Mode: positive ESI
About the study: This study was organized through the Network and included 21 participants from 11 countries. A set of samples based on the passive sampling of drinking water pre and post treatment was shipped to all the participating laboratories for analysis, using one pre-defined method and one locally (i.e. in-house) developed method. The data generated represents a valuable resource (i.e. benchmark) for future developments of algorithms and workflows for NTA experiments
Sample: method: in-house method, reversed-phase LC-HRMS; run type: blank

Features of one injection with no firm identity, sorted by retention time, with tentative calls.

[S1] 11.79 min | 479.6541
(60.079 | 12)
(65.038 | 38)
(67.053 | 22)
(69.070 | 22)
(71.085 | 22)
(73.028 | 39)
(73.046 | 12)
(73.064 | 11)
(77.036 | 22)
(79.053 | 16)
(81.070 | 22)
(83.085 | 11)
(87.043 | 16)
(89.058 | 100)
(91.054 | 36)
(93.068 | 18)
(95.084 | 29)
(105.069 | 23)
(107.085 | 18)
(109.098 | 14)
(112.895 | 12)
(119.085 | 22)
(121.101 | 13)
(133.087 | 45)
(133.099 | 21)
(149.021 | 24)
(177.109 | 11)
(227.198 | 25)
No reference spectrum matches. No confident formula. Low-mass fragments fit 121.101 C9H13+, 81.070 C6H9+, 73.028 C3H5O2+, 69.070 C5H9+.

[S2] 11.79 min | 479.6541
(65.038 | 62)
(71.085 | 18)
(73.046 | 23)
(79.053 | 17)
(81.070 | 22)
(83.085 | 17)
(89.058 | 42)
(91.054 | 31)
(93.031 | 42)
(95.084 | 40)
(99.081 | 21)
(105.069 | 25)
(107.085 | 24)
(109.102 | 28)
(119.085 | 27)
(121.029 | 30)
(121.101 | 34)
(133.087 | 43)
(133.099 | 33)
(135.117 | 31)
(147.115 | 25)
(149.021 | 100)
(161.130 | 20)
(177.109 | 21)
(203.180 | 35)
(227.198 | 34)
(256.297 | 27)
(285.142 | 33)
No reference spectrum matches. No confident formula. Low-mass fragments fit 135.117 C10H15+, 121.101 C9H13+, 99.081 C6H11O+, 81.070 C6H9+.

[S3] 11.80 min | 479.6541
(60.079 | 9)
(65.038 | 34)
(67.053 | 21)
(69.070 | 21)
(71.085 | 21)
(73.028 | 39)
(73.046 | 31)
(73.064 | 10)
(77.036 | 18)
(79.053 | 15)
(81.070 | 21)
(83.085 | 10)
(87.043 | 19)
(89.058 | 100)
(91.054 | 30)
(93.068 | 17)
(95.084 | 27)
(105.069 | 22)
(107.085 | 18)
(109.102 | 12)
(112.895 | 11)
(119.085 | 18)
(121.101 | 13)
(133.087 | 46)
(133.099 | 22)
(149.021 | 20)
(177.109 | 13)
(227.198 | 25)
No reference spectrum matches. No confident formula. Low-mass fragments fit 121.101 C9H13+, 81.070 C6H9+, 73.028 C3H5O2+, 69.070 C5H9+.

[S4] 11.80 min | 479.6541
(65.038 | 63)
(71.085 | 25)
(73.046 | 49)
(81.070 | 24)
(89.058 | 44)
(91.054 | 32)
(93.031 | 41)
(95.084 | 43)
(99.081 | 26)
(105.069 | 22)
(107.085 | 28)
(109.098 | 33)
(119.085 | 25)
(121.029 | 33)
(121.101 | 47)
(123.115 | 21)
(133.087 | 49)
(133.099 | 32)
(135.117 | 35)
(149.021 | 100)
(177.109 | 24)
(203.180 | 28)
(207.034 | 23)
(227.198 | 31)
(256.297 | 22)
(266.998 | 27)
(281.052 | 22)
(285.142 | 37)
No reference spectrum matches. No confident formula. Low-mass fragments fit 135.117 C10H15+, 121.101 C9H13+, 99.081 C6H11O+, 81.070 C6H9+.

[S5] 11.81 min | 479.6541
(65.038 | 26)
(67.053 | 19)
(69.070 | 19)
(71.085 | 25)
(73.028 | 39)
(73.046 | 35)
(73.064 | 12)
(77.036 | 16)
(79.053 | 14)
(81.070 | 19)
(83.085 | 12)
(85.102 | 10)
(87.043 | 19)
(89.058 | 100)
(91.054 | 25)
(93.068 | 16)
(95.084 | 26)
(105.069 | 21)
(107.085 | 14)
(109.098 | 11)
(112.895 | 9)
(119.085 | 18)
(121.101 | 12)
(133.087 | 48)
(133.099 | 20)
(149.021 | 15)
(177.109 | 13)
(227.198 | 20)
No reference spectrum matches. No confident formula. Low-mass fragments fit 121.101 C9H13+, 81.070 C6H9+, 73.028 C3H5O2+, 69.070 C5H9+.

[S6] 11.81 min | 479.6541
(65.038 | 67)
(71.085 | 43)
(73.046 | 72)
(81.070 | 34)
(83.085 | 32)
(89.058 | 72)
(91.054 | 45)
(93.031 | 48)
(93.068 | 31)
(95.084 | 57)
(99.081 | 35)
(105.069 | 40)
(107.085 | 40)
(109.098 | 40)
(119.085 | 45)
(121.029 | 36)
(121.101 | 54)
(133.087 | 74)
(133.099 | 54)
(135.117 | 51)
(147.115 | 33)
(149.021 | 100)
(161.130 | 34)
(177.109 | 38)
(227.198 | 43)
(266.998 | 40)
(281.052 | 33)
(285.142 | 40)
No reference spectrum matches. No confident formula. Low-mass fragments fit 135.117 C10H15+, 121.101 C9H13+, 99.081 C6H11O+, 81.070 C6H9+.

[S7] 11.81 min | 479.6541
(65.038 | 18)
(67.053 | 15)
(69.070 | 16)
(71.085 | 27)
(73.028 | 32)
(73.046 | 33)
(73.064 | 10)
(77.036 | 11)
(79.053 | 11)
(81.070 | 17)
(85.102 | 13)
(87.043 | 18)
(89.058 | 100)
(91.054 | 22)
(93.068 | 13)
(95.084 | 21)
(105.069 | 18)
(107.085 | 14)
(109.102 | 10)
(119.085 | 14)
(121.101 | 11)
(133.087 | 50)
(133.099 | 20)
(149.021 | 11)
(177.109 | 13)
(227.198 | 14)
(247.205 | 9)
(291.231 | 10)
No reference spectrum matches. No confident formula. Low-mass fragments fit 121.101 C9H13+, 81.070 C6H9+, 73.028 C3H5O2+, 69.070 C5H9+.

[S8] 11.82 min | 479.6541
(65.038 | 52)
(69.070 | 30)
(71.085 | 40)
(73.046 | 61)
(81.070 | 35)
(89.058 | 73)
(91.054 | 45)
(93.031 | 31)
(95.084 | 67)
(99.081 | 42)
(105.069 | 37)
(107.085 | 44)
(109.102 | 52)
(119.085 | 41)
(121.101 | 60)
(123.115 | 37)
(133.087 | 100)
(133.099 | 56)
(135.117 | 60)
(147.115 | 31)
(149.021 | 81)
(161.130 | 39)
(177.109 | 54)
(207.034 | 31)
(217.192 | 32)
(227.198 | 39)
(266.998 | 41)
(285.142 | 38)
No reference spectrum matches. No confident formula. Low-mass fragments fit 135.117 C10H15+, 121.101 C9H13+, 99.081 C6H11O+, 81.070 C6H9+, 69.070 C5H9+.

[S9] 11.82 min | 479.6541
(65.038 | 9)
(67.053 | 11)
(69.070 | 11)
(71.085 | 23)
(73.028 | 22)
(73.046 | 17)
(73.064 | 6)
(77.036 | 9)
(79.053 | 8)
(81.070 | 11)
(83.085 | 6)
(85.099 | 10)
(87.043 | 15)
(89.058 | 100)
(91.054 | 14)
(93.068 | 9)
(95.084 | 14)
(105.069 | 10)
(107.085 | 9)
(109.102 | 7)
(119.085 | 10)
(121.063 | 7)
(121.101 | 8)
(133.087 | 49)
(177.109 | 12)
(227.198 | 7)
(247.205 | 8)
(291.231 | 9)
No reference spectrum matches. No confident formula. Low-mass fragments fit 121.101 C9H13+, 81.070 C6H9+, 73.028 C3H5O2+, 69.070 C5H9+.

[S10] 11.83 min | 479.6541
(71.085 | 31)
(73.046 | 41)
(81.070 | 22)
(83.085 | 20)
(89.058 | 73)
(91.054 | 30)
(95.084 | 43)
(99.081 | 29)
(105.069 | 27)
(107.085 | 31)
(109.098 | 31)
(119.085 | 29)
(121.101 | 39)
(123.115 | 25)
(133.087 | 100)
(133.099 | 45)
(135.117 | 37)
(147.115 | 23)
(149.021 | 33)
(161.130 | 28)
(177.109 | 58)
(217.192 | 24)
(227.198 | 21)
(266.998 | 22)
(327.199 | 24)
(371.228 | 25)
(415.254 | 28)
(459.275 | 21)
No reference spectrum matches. No confident formula. Low-mass fragments fit 135.117 C10H15+, 121.101 C9H13+, 99.081 C6H11O+, 81.070 C6H9+.

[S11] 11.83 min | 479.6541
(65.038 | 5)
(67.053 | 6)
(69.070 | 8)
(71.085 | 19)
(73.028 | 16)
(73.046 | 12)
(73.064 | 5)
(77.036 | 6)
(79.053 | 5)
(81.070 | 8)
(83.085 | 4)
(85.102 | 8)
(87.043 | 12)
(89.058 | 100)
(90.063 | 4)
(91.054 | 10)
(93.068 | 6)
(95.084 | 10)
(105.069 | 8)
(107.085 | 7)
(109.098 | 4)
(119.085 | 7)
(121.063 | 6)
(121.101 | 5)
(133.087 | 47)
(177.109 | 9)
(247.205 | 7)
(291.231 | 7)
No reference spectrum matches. No confident formula. Low-mass fragments fit 81.070 C6H9+, 73.028 C3H5O2+, 69.070 C5H9+.

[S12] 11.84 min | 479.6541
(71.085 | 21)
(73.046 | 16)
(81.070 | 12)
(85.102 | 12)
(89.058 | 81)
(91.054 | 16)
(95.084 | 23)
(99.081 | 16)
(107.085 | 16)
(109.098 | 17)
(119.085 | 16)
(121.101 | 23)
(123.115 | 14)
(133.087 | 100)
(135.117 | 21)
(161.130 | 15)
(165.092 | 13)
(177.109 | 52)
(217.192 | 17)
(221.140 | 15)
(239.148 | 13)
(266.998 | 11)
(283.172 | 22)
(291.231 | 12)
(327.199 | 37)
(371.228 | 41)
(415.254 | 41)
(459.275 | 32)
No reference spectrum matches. No confident formula. Low-mass fragments fit 165.092 C10H13O2+, 135.117 C10H15+, 121.101 C9H13+, 99.081 C6H11O+, 81.070 C6H9+.

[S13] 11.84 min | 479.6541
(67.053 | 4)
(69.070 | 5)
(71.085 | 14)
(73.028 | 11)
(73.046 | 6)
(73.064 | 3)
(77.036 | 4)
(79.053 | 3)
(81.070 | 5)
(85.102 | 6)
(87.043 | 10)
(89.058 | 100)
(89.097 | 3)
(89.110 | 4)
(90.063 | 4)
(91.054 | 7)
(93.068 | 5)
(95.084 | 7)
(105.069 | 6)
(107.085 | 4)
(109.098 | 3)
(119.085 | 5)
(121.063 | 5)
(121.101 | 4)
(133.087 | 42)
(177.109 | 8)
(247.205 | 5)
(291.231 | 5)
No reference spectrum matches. No confident formula. Low-mass fragments fit 81.070 C6H9+, 73.028 C3H5O2+, 69.070 C5H9+.

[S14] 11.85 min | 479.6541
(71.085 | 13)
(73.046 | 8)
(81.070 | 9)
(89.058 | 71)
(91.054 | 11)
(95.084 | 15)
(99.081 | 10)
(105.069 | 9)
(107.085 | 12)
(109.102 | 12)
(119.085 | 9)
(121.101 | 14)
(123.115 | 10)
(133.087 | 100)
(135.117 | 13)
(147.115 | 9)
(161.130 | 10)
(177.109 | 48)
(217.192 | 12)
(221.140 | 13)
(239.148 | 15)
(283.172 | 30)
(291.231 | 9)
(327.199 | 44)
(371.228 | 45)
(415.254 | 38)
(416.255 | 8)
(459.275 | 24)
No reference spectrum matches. No confident formula. Low-mass fragments fit 135.117 C10H15+, 121.101 C9H13+, 99.081 C6H11O+, 81.070 C6H9+.

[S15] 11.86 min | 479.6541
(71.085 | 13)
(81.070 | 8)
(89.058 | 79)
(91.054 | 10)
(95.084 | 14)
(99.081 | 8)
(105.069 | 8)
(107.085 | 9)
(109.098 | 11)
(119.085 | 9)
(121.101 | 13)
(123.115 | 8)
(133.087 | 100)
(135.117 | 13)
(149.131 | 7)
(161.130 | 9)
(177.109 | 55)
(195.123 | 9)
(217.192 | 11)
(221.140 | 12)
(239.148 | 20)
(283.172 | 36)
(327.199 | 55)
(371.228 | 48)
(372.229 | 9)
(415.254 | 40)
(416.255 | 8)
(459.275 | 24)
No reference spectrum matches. No confident formula. Low-mass fragments fit 135.117 C10H15+, 121.101 C9H13+, 99.081 C6H11O+, 81.070 C6H9+.
